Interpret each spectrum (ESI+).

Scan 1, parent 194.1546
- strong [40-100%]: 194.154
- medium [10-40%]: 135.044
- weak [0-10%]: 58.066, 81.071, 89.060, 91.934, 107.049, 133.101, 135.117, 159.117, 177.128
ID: C12H20NO+; most likely C12H19NO as [M+H]+. No structure assigned. Retention 5.7 min.

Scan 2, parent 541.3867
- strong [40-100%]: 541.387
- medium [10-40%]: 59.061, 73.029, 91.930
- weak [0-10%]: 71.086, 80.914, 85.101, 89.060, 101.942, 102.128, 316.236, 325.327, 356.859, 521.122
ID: Fragments with one fitting formula: 102.128 C6H16N+, 89.060 C4H9O2+, 85.101 C6H13+, 73.029 C3H5O2+, 71.086 C5H11+, 59.061 C2H7N2+. Retention 5.7 min.

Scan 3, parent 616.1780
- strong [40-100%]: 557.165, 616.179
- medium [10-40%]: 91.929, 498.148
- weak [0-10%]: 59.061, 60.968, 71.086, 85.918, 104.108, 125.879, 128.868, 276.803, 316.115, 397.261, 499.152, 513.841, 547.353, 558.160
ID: Fragments with one fitting formula: 104.108 C5H14NO+, 71.086 C5H11+, 59.061 C2H7N2+. Retention 5.5 min.

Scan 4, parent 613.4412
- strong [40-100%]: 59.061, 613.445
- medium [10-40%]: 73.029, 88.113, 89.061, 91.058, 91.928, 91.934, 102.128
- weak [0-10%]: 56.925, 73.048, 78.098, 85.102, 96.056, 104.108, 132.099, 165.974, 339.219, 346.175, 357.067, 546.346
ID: Fragments with one fitting formula: 104.108 C5H14NO+, 102.128 C6H16N+, 89.061 C4H9O2+, 88.113 C5H14N+, 85.102 C6H13+, 73.029 C3H5O2+, 59.061 C2H7N2+. Retention 5.7 min.

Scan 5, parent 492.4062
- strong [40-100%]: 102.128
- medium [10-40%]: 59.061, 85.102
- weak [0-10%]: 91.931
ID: Best ion formula, uncertain: C30H54NO4+. Retention 5.5 min.
Assigned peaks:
  85.102 = C6H13+

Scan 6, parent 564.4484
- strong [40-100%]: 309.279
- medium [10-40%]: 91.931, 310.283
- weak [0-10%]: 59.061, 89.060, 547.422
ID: Tentatively CCCCCCCCC=CCCCCCCCC(=O)OCCOCCOCCOCCOCCOCCO or a related isomer (C30H58O8, [M+NH4]+). Retention 5.5 min.
Assigned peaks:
  309.279 = C20H37O2+
  547.422 = C30H59O8+ (NH3 lost)
Ranked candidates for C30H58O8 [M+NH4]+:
  70% CCCCCCCCC=CCCCCCCCC(=O)OCCOCCOCCOCCOCCOCCO
  30% something else

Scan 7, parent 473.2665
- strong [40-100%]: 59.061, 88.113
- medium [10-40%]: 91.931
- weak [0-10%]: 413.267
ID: Fragments with one fitting formula: 88.113 C5H14N+, 59.061 C2H7N2+. Retention 5.7 min.

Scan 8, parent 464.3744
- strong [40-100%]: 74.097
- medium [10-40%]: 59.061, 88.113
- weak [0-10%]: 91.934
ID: Best ion formula, uncertain: C28H50NO4+. A better scan would help confirm this. Retention 5.6 min.
Assigned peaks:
  74.097 = C4H12N+
  88.113 = C5H14N+

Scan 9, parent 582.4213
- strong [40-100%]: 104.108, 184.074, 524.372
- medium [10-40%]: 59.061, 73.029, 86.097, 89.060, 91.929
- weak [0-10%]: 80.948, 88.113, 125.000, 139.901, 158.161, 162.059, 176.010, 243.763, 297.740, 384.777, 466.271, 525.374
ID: Fragments with one fitting formula: 104.108 C5H14NO+, 89.060 C4H9O2+, 86.097 C5H12N+, 73.029 C3H5O2+, 59.061 C2H7N2+. Retention 5.7 min.

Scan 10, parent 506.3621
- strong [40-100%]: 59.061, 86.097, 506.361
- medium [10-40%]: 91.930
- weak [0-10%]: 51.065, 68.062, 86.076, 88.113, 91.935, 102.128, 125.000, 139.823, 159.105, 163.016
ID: Best ion formula, uncertain: C26H53NO6P+. A better scan would help confirm this. Retention 5.5 min.

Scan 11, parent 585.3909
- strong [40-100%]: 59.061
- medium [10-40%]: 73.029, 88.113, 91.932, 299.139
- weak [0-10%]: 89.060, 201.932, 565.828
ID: Formula candidates: C34H53N2O6+ (61% of fragment height). Fragments with one fitting formula: 89.060 C4H9O2+, 88.113 C5H14N+, 73.029 C3H5O2+, 59.061 C2H7N2+. Retention 5.6 min.

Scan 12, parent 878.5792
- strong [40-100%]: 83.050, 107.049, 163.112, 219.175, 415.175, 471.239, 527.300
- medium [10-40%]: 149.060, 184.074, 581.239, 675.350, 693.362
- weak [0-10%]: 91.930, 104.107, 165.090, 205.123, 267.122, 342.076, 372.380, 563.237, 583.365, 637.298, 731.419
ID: C52H80NO10+; most likely C52H76O10 as [M+NH4]+. No structure assigned. Retention 5.7 min.
Assigned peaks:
  83.050 = C5H7O+
  107.049 = C7H7O+
  149.060 = C9H9O2+
  163.112 = C11H15O+
  205.123 = C13H17O2+
  219.175 = C15H23O+
  267.122 = C14H19O5+
  342.076 = C21H12NO4+
  415.175 = C23H27O7+
  471.239 = C27H35O7+
  527.300 = C31H43O7+
  581.239 = C32H37O10+
  583.365 = C35H51O7+
  693.362 = C40H53O10+

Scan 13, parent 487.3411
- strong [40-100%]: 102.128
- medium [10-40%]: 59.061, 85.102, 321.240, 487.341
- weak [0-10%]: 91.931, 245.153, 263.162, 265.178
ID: Fragments with one fitting formula: 102.128 C6H16N+, 85.102 C6H13+, 59.061 C2H7N2+. Retention 5.7 min.

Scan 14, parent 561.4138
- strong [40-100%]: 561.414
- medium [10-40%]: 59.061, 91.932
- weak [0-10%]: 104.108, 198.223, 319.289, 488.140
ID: Fragments with one fitting formula: 104.108 C5H14NO+, 59.061 C2H7N2+. Retention 5.7 min.

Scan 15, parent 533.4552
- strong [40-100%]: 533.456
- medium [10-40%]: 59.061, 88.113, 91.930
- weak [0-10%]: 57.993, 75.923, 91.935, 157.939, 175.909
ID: The ion is C32H62NaO4+. Another ion of the same compound would help confirm this. Retention 5.5 min.

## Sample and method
Sample origin: Homo sapiens
Mass spectrometer: Q-Exactive
Preparation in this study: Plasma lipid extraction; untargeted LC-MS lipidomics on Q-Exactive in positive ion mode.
Material: plasma
Method: positive mode LC-MS, Q-Exactive
Clinical group: early-stage lung cancer
Title: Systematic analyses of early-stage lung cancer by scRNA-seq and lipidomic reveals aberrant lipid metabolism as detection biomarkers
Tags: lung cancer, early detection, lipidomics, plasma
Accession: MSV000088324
